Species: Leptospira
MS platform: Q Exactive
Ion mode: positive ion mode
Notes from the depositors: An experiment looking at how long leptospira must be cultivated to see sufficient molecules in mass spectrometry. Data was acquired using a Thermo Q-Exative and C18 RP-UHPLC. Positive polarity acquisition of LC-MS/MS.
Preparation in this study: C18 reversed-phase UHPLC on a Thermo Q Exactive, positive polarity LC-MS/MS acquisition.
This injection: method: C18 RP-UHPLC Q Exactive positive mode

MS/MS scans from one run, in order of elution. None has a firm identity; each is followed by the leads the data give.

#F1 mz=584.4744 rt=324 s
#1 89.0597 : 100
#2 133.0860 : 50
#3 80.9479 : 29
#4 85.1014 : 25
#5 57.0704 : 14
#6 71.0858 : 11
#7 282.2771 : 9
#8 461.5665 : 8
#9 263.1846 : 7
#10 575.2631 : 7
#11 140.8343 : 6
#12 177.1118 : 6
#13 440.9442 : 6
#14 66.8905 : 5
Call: [M+NH4]+ of C30H62O9; a weak lead is CCCCCCCCCCCCCCOCCOCCOCCOCCOCCOCCOCCOCCO or something close to it. Confidence 0.57.
Annotated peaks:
  m/z 57.0704 C4H9+
  m/z 71.0858 C5H11+
  m/z 85.1014 C6H13+
  m/z 89.0597 C4H9O2+
  m/z 133.0860 C6H13O3+
  m/z 177.1118 C8H17O4+
  m/z 263.1846 C13H27O5+
Structure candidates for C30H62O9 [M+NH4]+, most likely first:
  CCCCCCCCCCCCCCOCCOCCOCCOCCOCCOCCOCCOCCO 57%
  other 43%

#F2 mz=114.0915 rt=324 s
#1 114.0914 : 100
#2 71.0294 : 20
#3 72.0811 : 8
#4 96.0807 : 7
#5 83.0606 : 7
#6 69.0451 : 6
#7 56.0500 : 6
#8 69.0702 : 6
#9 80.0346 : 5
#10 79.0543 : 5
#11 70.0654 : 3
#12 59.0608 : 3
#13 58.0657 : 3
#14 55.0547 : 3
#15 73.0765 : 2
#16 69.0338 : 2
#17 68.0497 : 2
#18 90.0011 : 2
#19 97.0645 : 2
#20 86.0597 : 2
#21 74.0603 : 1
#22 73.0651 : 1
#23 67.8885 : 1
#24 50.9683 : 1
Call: The ion is C6H12NO+.

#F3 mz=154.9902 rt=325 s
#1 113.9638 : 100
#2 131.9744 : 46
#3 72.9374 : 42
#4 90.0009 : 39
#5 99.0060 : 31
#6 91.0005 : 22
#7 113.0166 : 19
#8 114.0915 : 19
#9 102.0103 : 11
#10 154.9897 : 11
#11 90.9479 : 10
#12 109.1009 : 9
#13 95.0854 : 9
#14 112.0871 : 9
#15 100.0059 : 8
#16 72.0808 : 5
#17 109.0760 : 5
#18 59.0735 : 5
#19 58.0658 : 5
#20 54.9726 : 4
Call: Reads as iron adduct ion (FeC4H7N2O+). Confidence 0.91.
